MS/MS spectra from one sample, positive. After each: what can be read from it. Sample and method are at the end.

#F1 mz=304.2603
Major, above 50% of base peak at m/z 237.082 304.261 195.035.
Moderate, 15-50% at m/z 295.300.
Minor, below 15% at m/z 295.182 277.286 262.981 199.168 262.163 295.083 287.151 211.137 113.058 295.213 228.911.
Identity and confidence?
Ion formula C18H35NNaO+; adduct and structure open. Another ion of the same compound would help confirm this. Some main peaks are unassigned, so the spectrum may be mixed. Observed at 2.7 min.

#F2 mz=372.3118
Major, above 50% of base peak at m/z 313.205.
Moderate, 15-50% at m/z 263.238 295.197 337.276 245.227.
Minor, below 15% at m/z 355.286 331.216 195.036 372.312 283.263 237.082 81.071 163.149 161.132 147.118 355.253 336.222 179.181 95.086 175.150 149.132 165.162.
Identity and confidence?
Ion formula C21H42NO4+; adduct and structure open. Some main peaks are unassigned, so the spectrum may be mixed. Observed at 2.3 min.

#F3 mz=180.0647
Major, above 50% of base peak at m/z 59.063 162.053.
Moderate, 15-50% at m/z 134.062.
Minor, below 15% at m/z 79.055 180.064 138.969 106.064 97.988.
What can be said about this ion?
Tentative composition C9H10NO3+. May be an in-source fragment. Some main peaks are unassigned, so the spectrum may be mixed. Observed at 0.7 min.

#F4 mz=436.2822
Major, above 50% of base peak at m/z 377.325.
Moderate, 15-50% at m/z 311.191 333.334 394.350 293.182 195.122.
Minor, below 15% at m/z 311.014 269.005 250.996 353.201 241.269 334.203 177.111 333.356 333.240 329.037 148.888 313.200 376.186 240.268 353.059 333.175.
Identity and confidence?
Tentative composition C21H43NO6P+. Another ion of the same compound would help confirm this. Some main peaks are unassigned, so the spectrum may be mixed. Observed at 1.7 min.

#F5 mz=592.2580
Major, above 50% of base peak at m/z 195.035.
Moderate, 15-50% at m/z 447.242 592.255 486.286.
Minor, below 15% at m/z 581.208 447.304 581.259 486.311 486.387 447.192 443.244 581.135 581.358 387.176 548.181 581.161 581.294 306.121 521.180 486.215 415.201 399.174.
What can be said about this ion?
Formula candidates: C31H43KN3O4S+ 0.56. If right, neutral C31H43N3O4S, [M+K]+. Assuming C31H43KN3O4S+: fragment formulas: 486.311 C31H40N3O2+, 447.192 C26H32KO4+, 195.035 C7H12KN2S+. Observed at 0.6 min.

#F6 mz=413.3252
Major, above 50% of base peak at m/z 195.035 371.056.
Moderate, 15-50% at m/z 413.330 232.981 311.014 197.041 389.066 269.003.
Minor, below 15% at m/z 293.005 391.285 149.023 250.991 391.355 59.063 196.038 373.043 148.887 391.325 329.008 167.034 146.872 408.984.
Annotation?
Tentative composition C22H46NaO5+. Another ion of the same compound would help confirm this. Some main peaks are unassigned, so the spectrum may be mixed. Observed at 2.8 min.

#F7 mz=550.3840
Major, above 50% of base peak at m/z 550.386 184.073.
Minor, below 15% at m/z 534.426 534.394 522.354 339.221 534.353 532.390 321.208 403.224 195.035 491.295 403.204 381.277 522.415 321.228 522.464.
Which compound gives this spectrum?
Formula candidates: C28H57NO7P+ 0.14. Observed at 2.4 min.

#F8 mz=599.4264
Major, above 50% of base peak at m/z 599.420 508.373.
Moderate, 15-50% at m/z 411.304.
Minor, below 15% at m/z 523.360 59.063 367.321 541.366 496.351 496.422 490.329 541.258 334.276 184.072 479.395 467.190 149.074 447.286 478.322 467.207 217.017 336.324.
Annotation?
Formula candidates: C32H59N2O8+ 0.11. Observed at 2.7 min.

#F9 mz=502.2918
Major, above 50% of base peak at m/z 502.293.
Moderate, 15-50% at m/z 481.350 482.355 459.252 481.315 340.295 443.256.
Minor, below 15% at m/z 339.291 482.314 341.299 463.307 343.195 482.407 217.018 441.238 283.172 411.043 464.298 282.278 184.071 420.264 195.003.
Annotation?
Tentative composition C23H46NNaO7P+. Observed at 1.9 min.

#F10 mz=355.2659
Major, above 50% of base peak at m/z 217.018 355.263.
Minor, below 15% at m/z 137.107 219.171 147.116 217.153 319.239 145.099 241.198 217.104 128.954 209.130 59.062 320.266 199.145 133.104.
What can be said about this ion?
By mass alone: 147.116 C11H15+, 137.107 C8H13N2+. Observed at 0.5 min.

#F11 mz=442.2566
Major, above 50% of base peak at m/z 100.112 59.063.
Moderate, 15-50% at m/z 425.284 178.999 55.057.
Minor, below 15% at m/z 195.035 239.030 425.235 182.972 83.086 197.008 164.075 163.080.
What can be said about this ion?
By mass alone: 100.112 C6H14N+, 83.086 C6H11+. Observed at 1.0 min.

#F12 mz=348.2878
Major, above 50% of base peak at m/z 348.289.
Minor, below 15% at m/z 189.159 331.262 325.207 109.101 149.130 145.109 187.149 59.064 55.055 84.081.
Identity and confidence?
Tentative composition C22H38NO2+. This scan alone may not settle the call. (p = 0.64). Observed at 2.0 min.
Peaks:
348.289: C22H38NO2+ (precursor)
331.262: C22H35O2+ loss of NH3
187.149: C14H19+
109.101: C8H13+
84.081: C5H10N+
55.055: C4H7+

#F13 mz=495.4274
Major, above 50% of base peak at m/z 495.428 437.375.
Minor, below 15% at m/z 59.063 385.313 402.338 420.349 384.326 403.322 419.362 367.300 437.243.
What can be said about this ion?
Formula candidates: C28H55N4O3+ 0.16. Observed at 0.9 min.

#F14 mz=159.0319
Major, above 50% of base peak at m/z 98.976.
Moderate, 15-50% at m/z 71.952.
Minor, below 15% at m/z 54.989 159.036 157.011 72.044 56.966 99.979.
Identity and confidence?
Reads as inorganic or metal-containing ion. (p = 0.80). Observed at 3.0 min.

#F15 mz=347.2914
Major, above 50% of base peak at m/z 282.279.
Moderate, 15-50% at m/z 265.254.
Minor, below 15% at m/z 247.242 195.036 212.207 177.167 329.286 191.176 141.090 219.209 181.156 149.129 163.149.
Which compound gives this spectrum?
Formula candidates: C18H39N2O4+ 0.29. Observed at 2.7 min.

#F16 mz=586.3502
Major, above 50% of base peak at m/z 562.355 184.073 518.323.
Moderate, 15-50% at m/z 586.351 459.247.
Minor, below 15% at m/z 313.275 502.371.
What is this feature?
Tentative composition C30H53NO8P+. (p = 0.68). Observed at 1.5 min.
Peaks:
586.351: C30H53NO8P+ (precursor)
518.323: C26H49NO7P+ loss of C4H4O
313.275: C19H37O3+
184.073: C5H15NO4P+

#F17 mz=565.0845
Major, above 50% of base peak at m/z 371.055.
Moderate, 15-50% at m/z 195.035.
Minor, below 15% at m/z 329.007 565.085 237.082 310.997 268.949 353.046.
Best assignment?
Formula candidates: C16H27N2O16P2+ 0.09. Observed at 0.3 min.

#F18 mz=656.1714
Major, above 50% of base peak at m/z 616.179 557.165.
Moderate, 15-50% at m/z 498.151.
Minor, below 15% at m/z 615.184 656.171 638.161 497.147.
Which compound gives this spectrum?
No annotation. Observed at 0.8 min.

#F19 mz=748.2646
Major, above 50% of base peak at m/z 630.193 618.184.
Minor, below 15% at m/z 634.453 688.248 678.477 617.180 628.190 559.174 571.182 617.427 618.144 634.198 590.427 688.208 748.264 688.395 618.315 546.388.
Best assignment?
Formula candidates: C32H46NO19+ 0.24. Observed at 1.4 min.

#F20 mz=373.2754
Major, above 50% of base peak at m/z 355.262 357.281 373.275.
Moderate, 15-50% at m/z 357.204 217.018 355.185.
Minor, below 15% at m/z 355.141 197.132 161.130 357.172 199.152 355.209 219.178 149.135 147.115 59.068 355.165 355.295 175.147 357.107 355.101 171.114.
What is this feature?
Tentative composition C24H37O3+. Observed at 0.5 min.

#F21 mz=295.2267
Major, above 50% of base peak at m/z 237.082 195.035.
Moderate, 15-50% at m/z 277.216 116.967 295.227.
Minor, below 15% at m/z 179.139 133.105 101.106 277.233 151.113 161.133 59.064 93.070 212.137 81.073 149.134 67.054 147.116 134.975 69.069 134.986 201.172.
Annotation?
Neutral losses: H2O to 277.216. By mass alone: 161.133 C12H17+, 151.113 C10H15O+, 93.070 C7H9+. Observed at 0.7 min.

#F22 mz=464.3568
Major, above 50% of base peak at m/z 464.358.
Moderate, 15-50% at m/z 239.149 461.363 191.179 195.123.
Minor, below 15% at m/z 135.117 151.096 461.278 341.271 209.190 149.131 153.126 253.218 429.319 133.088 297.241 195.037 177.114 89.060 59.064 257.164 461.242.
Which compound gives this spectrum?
By mass alone: 135.117 C10H15+, 89.060 C4H9O2+. Observed at 0.8 min.

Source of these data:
Organism or sample type: Rattus norvegicus
Preparation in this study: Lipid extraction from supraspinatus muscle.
Setting: right shoulder
Health: rotator cuff tear
Time: 30 days after surgery
Material: supraspinatus muscle
Data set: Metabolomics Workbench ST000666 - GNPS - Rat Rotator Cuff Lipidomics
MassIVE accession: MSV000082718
